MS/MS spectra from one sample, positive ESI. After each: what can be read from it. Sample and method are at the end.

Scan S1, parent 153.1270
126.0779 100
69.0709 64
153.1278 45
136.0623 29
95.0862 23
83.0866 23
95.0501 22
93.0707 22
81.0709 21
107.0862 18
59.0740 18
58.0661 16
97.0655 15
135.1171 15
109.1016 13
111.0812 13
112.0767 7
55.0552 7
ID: By mass alone: 135.1171 C10H15+, 111.0812 C7H11O+, 109.1016 C8H13+, 107.0862 C8H11+, 95.0862 C7H11+, 95.0501 C6H7O+, 93.0707 C7H9+, 83.0866 C6H11+, 81.0709 C6H9+, 69.0709 C5H9+, 55.0552 C4H7+. RT 347 s.

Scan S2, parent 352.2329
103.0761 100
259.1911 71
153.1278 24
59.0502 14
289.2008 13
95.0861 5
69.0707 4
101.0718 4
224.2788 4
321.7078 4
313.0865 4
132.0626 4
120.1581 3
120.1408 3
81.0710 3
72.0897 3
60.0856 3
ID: By mass alone: 95.0861 C7H11+, 59.0502 C3H7O+. RT 314 s.

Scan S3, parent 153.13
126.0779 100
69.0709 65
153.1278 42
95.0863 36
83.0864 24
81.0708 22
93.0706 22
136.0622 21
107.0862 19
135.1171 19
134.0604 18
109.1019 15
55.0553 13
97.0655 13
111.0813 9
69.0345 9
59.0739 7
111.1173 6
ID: By mass alone: 111.0813 C7H11O+, 109.1019 C8H13+, 107.0862 C8H11+, 97.0655 C6H9O+, 95.0863 C7H11+, 93.0706 C7H9+, 83.0864 C6H11+, 81.0708 C6H9+, 69.0709 C5H9+, 69.0345 C4H5O+, 55.0553 C4H7+. RT 373 s.

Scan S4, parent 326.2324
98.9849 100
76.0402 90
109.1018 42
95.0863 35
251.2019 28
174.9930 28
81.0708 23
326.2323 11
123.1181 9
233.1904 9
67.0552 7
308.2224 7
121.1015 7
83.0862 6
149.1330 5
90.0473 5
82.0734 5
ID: By mass alone: 149.1330 C11H17+, 123.1181 C9H15+, 121.1015 C9H13+, 109.1018 C8H13+, 95.0863 C7H11+, 83.0862 C6H11+, 81.0708 C6H9+, 76.0402 C2H6NO2+, 67.0552 C5H7+. RT 238 s.

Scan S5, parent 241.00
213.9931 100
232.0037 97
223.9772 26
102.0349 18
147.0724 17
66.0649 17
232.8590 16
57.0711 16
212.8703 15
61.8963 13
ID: Not annotated. RT 2579 s.

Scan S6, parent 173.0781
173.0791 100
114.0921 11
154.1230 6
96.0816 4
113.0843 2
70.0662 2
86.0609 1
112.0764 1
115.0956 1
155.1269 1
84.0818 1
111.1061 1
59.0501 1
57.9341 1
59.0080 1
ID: By mass alone: 59.0501 C3H7O+. RT 108 s.

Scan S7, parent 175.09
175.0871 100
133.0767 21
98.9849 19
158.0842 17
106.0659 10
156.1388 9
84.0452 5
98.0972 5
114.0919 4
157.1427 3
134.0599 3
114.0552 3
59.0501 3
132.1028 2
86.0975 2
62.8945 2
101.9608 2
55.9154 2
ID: By mass alone: 98.0972 C6H12N+, 86.0975 C5H12N+, 84.0452 C4H6NO+, 59.0501 C3H7O+. Often a marker: 84.0452 (glutamate or glutamine fragment); isomers are possible. RT 176 s.

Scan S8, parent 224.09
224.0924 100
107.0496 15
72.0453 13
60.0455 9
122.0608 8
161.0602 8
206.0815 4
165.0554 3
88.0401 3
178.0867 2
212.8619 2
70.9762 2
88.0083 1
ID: By mass alone: 88.0401 C3H6NO2+, 72.0453 C3H6NO+, 60.0455 C2H6NO+. RT 239 s.

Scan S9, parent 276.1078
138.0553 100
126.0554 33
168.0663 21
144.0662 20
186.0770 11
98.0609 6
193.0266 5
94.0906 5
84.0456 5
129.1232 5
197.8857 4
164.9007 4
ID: By mass alone: 144.0662 C6H10NO3+, 98.0609 C5H8NO+. RT 590 s.

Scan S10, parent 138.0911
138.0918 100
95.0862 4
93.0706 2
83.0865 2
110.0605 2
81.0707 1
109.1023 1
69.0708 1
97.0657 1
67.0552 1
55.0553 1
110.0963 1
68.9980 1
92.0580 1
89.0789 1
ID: By mass alone: 110.0963 C7H12N+, 97.0657 C6H9O+, 95.0862 C7H11+, 93.0706 C7H9+, 83.0865 C6H11+, 81.0707 C6H9+, 69.0708 C5H9+, 67.0552 C5H7+, 55.0553 C4H7+. RT 127 s.

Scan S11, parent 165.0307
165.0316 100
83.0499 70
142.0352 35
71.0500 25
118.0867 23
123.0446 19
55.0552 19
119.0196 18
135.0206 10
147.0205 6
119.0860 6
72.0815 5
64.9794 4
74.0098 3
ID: By mass alone: 83.0499 C5H7O+, 71.0500 C4H7O+, 55.0552 C4H7+. RT 623 s.

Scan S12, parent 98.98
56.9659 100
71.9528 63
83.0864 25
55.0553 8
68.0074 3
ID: Likely inorganic or metal-containing ion. (p = 0.80). RT 1182 s.

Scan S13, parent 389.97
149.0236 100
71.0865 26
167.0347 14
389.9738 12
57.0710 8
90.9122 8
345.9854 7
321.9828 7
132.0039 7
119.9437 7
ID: By mass alone: 71.0865 C5H11+, 57.0710 C4H9+. RT 733 s.

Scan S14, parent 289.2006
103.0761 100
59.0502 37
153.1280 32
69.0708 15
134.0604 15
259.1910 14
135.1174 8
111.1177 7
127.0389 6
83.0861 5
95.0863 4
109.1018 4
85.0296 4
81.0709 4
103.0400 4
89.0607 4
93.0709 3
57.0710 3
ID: By mass alone: 135.1174 C10H15+, 111.1177 C8H15+, 103.0761 C5H11O2+, 69.0708 C5H9+, 59.0502 C3H7O+. RT 354 s.

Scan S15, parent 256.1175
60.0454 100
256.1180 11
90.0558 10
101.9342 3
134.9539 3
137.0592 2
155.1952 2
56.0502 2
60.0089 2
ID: By mass alone: 90.0558 C3H8NO2+, 60.0454 C2H6NO+. RT 456 s.

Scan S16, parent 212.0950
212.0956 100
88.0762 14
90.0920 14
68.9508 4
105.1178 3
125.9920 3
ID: By mass alone: 90.0920 C4H12NO+, 88.0762 C4H10NO+. RT 1235 s.

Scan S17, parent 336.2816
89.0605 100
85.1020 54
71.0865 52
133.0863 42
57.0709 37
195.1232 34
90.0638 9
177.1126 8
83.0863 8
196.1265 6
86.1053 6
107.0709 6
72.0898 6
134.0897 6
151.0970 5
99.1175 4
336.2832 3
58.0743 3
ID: Tentative composition C18H39O5+. The selected precursor is its M+1 isotope peak. (p = 0.70). RT 83 s.

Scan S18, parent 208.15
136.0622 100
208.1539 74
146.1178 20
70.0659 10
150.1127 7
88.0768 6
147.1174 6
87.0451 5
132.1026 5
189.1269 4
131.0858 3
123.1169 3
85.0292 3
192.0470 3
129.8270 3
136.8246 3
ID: By mass alone: 88.0768 C4H10NO+. RT 161 s.

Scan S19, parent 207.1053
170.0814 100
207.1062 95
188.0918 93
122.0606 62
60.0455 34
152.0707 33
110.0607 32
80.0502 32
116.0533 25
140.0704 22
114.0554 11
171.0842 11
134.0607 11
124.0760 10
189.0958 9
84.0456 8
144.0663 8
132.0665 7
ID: Ion C8H16NO5+, likely [M+H]+ of C8H15NO5; structure open. The selected precursor is its M+1 isotope peak. (p = 0.91). RT 795 s.

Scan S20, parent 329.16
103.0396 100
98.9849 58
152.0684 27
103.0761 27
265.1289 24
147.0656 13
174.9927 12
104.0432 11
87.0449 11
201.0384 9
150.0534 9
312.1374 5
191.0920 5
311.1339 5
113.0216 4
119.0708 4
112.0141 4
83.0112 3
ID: By mass alone: 103.0396 C4H7O3+, 87.0449 C4H7O2+. RT 607 s.

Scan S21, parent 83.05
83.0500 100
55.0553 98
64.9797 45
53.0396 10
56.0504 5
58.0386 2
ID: By mass alone: 55.0553 C4H7+, 53.0396 C4H5+. RT 623 s.

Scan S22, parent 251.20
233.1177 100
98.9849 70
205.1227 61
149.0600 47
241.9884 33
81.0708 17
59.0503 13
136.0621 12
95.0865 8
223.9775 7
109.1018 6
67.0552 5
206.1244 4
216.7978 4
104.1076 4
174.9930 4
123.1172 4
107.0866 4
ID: By mass alone: 109.1018 C8H13+, 95.0865 C7H11+, 81.0708 C6H9+, 59.0503 C3H7O+. RT 2430 s.

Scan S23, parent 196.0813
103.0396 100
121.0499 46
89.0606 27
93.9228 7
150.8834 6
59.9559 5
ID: By mass alone: 103.0396 C4H7O3+, 89.0606 C4H9O2+. Often a marker: 89.0606 (polyethylene glycol unit); isomers are possible. RT 811 s.

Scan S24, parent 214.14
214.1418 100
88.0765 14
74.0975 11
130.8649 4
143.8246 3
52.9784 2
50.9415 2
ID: By mass alone: 74.0975 C4H12N+. RT 211 s.

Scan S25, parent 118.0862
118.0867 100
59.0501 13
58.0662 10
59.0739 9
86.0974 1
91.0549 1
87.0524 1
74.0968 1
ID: By mass alone: 86.0974 C5H12N+, 74.0968 C4H12N+, 59.0501 C3H7O+, 58.0662 C3H8N+. RT 281 s.

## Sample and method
Species: Sphingomonas_sp
Acquired on: Q Exactive
Preparation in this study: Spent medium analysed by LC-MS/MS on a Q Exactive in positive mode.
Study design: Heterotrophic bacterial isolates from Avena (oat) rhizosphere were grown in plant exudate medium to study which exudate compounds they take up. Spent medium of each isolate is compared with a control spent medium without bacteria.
Run details: strain: URHD0057; method: Q Exactive, positive mode, LC-MS/MS; treatment: bacterial isolate incubation in plant exudates; material: spent medium
Data set: Avena isolates exudates uptake
Keywords: Avena, isolates, exudates, uptake
